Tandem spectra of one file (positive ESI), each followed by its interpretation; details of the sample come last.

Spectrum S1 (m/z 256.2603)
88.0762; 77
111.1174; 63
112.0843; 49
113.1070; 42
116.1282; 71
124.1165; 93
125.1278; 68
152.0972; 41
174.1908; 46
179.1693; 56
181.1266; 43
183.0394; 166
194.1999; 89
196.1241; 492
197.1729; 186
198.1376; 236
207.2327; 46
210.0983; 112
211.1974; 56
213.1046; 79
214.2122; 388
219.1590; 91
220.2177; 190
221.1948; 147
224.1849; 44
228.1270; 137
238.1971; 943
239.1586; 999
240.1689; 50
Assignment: Neutral losses: C3H6 to 214.2122. Elutes at 89.6 min.

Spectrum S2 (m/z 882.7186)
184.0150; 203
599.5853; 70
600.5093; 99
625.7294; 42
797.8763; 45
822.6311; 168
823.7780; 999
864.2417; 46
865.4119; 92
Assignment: Ion formula probably C50H100NNaO7P+. What was isolated is the M+2 isotope of that ion. Elutes at 86.4 min.

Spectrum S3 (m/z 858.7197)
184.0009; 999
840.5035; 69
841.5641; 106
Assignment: Ion formula probably C50H99NO7P+. What was isolated is the M+2 isotope of that ion. Elutes at 88.1 min.

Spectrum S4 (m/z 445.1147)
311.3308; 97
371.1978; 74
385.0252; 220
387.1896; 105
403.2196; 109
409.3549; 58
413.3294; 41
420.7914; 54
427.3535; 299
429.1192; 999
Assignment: Formula candidates: C23H17N4O6+ 0.09. Elutes at 86.0 min.

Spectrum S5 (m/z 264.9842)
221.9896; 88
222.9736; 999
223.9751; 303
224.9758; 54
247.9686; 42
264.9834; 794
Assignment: Reads as inorganic or metal-containing ion. Elutes at 87.3 min.

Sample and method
Source: Homo sapiens
Acquired on: LTQ Orbitrap Velos
Study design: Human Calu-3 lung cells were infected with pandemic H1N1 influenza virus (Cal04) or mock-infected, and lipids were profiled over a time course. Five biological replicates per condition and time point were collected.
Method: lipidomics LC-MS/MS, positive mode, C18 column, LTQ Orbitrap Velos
Treatment: pandemic H1N1 influenza virus (Cal04)
Material: cultured lung cells, lipid extract
Strain: Calu-3
Extract: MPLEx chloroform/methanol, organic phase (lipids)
Time: 0 h
Title: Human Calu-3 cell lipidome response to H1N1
